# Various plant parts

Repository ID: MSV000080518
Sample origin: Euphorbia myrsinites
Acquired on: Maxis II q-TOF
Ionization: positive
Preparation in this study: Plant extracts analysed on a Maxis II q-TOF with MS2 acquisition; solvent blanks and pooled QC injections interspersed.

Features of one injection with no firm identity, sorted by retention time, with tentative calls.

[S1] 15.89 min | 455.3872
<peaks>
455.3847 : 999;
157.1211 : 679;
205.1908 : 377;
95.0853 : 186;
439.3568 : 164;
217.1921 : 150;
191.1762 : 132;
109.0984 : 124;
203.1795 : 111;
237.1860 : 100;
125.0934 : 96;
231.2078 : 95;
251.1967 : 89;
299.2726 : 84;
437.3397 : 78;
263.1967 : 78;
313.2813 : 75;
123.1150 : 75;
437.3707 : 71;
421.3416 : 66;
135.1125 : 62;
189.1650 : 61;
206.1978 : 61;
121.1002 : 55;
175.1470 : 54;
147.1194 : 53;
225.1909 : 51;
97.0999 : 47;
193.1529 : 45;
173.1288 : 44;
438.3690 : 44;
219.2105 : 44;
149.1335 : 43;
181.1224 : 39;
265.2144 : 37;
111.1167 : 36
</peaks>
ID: The ion is C31H51O2+. This scan alone may not settle the call.

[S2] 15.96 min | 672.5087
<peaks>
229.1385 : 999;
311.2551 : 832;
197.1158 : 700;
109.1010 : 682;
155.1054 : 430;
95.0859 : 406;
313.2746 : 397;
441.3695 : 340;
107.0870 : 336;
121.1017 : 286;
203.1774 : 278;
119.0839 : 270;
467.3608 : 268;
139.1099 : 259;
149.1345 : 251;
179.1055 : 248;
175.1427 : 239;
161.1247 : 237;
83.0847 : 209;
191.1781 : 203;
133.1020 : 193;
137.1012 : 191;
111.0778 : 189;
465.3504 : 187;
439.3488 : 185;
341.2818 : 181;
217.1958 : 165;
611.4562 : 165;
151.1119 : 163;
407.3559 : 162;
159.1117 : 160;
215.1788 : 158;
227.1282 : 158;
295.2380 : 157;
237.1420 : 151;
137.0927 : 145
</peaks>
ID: By mass alone: 151.1119 C10H15O+, 109.1010 C8H13+, 95.0859 C7H11+, 83.0847 C6H11+.

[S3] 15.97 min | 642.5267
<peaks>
467.3701 : 999 C28H51O5+ (C9H21NO2 lost);
313.2706 : 631 C19H37O3+;
507.3988 : 490;
351.2500 : 307 C21H35O4+;
229.1409 : 233;
277.2140 : 223 C18H29O2+;
468.3742 : 182;
589.4764 : 168 C37H65O5+ (2 H2O + NH3 lost);
109.0993 : 100;
227.1259 : 95 C12H19O4+;
508.3992 : 71;
607.4882 : 67 C37H67O6+ (H2O + NH3 lost);
173.1160 : 63 C9H17O3+;
441.3705 : 61;
314.2733 : 57;
155.1047 : 55;
407.3607 : 54;
239.2349 : 53 C16H31O+;
121.0980 : 43;
95.0843 : 42 C7H11+;
269.1733 : 40 C15H25O4+;
352.2515 : 37;
135.1140 : 36;
107.0839 : 36;
425.3711 : 36;
149.1305 : 35;
81.0694 : 35;
259.2018 : 34;
85.0995 : 34;
167.1033 : 30;
241.1931 : 29;
203.1770 : 27;
161.1316 : 27;
439.3509 : 27;
133.1007 : 24;
149.0928 : 24
</peaks>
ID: Tentative composition C37H72NO7+.
